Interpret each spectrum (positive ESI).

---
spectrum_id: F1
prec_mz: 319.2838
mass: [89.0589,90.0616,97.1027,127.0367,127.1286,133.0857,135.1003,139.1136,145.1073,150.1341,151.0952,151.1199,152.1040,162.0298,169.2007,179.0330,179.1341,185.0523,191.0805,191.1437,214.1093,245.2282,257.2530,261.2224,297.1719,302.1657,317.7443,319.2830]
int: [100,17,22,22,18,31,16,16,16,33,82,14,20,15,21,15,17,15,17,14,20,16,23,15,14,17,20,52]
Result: Best ion formula, uncertain: C18H39O4+. Some main peaks are unassigned, so the spectrum may be mixed. tR 5.9 min.

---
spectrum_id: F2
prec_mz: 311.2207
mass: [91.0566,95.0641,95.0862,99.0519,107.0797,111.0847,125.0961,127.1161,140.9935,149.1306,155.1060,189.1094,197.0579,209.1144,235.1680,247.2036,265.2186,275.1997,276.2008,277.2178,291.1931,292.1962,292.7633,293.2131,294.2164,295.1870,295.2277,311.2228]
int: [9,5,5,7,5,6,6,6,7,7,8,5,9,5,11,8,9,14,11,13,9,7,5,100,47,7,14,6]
ion: [null,null,"C7H11+",null,null,null,"C8H13O+",null,null,null,"C9H15O2+",null,null,null,"C15H23O2+ (loss of C3H8O2)","C17H27O+ (loss of CH2O2 + H2O)","C17H29O2+ (loss of CH2O2)","C18H27O2+ (loss of 2 H2O)",null,null,null,null,null,"C18H29O3+ (loss of H2O)",null,null,null,"precursor"]
Result: Best ion formula, uncertain: C18H31O4+. tR 5.7 min.

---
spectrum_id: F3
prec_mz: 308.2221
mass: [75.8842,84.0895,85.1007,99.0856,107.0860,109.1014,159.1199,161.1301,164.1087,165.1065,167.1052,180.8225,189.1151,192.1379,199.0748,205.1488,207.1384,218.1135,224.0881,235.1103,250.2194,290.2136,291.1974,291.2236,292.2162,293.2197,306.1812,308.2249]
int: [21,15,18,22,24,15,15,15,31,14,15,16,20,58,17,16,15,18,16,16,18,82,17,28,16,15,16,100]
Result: Best ion formula, uncertain: C18H30NO3+. tR 5.8 min.

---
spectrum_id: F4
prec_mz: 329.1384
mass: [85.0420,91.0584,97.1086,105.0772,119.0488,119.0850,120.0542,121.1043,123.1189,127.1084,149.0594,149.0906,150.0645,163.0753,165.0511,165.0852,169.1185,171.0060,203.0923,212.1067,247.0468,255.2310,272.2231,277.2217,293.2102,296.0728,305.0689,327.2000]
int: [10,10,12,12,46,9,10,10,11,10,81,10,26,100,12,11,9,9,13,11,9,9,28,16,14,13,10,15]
ion: [null,null,null,null,"C8H7O+","C9H11+",null,null,null,null,"C9H9O2+",null,null,"C10H11O2+",null,null,null,null,"C9H15O5+",null,null,null,null,null,null,null,null,null]
Result: Ion C19H21O5+, likely [M+H]+ of C19H20O5; structure open. tR 5.9 min.
Candidates for C19H22O6 [M+H-H2O]+, with the chance of each: Hirsutanonol, O=C(CCc1ccc(O)c(O)c1)CC(O)CCc1ccc(O)c(O)c1 (0.13); something else (0.87)

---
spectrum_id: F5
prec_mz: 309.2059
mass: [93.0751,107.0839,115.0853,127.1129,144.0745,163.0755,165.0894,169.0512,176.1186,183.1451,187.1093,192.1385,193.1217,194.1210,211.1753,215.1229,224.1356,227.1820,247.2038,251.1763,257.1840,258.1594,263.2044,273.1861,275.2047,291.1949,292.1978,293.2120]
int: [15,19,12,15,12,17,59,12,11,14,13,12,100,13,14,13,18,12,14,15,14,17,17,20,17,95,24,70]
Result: Ion formula C18H29O4+; adduct and structure open. tR 6.0 min.

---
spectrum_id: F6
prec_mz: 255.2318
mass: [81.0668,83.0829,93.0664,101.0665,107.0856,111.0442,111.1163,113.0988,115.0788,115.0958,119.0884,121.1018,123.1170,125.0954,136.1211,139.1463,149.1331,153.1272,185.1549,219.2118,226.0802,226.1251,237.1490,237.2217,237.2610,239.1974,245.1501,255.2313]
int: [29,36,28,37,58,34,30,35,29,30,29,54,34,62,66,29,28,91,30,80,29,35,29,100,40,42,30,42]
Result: Ion formula C16H31O2+; adduct and structure open. Some main peaks are unassigned, so the spectrum may be mixed. tR 5.8 min.

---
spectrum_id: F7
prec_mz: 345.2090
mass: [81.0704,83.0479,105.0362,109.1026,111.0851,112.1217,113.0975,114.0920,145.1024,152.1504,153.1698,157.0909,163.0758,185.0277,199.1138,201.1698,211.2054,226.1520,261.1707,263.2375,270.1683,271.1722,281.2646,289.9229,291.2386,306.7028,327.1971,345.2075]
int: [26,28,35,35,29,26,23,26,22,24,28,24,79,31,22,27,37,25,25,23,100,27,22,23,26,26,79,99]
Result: Best ion formula, uncertain: C21H29O4+. This scan alone may not settle the call. Some main peaks are unassigned, so the spectrum may be mixed. tR 5.8 min.

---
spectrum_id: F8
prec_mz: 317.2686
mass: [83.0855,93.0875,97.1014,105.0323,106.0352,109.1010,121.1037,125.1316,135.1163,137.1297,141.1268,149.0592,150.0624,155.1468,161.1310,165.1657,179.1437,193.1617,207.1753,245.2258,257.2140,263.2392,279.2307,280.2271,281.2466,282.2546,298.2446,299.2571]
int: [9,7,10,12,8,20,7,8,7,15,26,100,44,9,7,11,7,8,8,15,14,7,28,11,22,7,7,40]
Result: Ion C18H37O4+, likely [M+H]+ of C18H36O4; structure open. tR 5.8 min.

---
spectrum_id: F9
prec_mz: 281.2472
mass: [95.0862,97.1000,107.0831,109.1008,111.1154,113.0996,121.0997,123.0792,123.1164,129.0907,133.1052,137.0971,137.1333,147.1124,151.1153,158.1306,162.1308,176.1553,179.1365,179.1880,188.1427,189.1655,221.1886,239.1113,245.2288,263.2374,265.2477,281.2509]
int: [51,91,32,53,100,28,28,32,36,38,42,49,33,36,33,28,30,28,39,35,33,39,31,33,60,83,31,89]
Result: Mass differences fit H2O to 263.2374. Formula candidates: C18H33O2+ (score 0.89, explains 60%). If C18H33O2+: assigned ions: 263.2374 C18H31O+, 245.2288 C18H29+, 221.1886 C15H25O+, 137.1333 C10H17+, 137.0971 C9H13O+, 129.0907 C7H13O2+, 123.1164 C9H15+, 123.0792 C8H11O+, 111.1154 C8H15+, 109.1008 C8H13+, 97.1000 C7H13+, 95.0862 C7H11+. tR 5.6 min.

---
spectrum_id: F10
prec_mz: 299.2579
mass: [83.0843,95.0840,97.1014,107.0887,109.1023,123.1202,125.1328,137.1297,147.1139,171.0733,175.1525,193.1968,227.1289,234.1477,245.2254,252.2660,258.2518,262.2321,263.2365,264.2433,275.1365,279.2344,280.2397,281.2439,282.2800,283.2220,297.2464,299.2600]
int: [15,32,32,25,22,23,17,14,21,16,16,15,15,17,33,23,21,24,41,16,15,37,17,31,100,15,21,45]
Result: Best ion formula, uncertain: C18H35O3+. Some main peaks are unassigned, so the spectrum may be mixed. tR 5.8 min.

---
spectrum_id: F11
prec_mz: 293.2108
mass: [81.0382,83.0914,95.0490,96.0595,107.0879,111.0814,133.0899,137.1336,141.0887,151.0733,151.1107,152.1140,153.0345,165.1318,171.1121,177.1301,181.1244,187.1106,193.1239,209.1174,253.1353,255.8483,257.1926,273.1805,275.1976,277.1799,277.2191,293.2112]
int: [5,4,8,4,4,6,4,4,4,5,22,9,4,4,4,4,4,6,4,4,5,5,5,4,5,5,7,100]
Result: Best ion formula, uncertain: C18H29O3+. tR 5.8 min.

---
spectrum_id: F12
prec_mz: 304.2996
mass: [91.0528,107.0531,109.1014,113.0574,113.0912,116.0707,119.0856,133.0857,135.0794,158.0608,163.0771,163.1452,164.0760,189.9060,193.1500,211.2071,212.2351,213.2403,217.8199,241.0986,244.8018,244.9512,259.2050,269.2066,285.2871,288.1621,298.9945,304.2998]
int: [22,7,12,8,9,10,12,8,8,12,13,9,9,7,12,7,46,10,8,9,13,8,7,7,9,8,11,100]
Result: Best ion formula, uncertain: C21H38N+. tR 5.9 min.

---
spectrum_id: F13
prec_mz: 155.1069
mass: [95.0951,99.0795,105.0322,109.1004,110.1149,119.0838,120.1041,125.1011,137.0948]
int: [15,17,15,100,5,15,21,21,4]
ion: [null,"C6H11O+ (loss of C3H4O)",null,"C8H13+ (loss of CH2O2)",null,null,null,null,"C9H13O+ (loss of H2O)"]
Result: Ion C9H15O2+, likely [M+H]+ of C9H14O2; structure open. tR 5.5 min.
Candidates for C9H14O2 [M+H]+, with the chance of each: 5-methyl-2-oxabicyclo[4.2.1]nonan-3-one, CC1CC(=O)OC2CCC1C2 (0.10); 6-methyl-3a,4,5,6,7,7a-hexahydro-3H-1-benzofuran-2-one, CC1CCC2CC(=O)OC2C1 (0.08); (2-Hydroxymethyl-cyclohexyl)-acetic acid lactone, O=C1CC2CCCCC2CO1 (0.04); something else (0.78)

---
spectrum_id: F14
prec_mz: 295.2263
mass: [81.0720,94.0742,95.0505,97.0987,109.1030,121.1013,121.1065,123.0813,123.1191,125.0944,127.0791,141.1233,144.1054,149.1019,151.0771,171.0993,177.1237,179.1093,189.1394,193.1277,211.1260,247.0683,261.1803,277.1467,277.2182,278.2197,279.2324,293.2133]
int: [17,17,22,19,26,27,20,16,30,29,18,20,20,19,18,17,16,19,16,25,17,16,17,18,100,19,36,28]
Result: Best ion formula, uncertain: C18H31O3+. Some main peaks are unassigned, so the spectrum may be mixed. tR 5.6 min.

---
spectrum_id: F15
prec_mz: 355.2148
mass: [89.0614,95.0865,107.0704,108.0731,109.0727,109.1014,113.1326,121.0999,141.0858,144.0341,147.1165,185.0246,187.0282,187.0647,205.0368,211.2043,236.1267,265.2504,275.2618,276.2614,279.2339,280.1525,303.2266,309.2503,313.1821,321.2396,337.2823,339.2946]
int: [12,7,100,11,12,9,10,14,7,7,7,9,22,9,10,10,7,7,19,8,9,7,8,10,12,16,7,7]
ion: [null,"C7H11+","C4H11O3+",null,null,"C8H13+","C8H17+","C9H13+",null,null,"C11H15+",null,"C4H11O6S+",null,null,"C14H27O+",null,null,null,null,null,null,null,null,null,null,null,null]
Result: [M+H]+ of C16H34O6S; probably 2-(2-dodecoxyethoxy)ethyl hydrogen sulfate, CCCCCCCCCCCCOCCOCCOS(=O)(=O)O or a near isomer. Class: Organic sulfuric acids and derivatives. This scan alone may not settle the call. tR 5.9 min.
Candidates for C16H34O6S [M+H]+, with the chance of each: 2-(2-dodecoxyethoxy)ethyl hydrogen sulfate, CCCCCCCCCCCCOCCOCCOS(=O)(=O)O (0.70); something else (0.30)

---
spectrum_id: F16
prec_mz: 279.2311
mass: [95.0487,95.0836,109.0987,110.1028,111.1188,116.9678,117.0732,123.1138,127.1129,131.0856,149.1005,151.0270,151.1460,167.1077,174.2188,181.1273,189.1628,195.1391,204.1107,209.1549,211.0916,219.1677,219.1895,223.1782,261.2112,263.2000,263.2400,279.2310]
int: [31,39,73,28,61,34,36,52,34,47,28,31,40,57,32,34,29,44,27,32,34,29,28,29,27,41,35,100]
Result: Ion formula C18H31O2+; adduct and structure open. This scan alone may not settle the call. Some main peaks are unassigned, so the spectrum may be mixed. tR 5.9 min.

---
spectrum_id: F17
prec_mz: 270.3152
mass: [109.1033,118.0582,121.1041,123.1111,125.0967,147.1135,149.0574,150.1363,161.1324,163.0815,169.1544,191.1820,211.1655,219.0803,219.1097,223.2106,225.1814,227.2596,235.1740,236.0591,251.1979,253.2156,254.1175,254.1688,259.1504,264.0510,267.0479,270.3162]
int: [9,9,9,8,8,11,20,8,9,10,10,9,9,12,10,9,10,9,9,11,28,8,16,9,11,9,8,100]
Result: Best ion formula, uncertain: C18H40N+. Some main peaks are unassigned, so the spectrum may be mixed. tR 5.8 min.

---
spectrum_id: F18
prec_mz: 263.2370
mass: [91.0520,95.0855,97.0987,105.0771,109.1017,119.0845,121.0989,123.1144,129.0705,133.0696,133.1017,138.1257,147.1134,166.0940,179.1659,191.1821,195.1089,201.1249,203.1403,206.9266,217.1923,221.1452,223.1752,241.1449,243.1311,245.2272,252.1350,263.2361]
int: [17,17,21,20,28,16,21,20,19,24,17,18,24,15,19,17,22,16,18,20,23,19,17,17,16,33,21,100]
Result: Best ion formula, uncertain: C18H31O+. Some main peaks are unassigned, so the spectrum may be mixed. tR 5.7 min.

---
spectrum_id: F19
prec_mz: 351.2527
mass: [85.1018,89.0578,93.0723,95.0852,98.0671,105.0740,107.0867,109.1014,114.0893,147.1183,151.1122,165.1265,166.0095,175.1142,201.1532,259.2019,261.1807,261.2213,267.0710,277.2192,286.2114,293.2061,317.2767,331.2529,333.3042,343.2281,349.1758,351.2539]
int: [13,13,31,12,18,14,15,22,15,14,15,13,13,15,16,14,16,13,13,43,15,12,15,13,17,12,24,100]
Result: Best ion formula, uncertain: C21H35O4+. Some main peaks are unassigned, so the spectrum may be mixed. tR 5.9 min.

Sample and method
Species: Homo sapiens
Instrument: maXis (Bruker Daltonics maXis series)
Preparation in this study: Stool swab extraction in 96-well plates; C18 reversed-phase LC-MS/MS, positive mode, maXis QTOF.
Material: human stool
Data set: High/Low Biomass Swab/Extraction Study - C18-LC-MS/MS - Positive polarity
Tags: HighBiomass, LowBiomass
MassIVE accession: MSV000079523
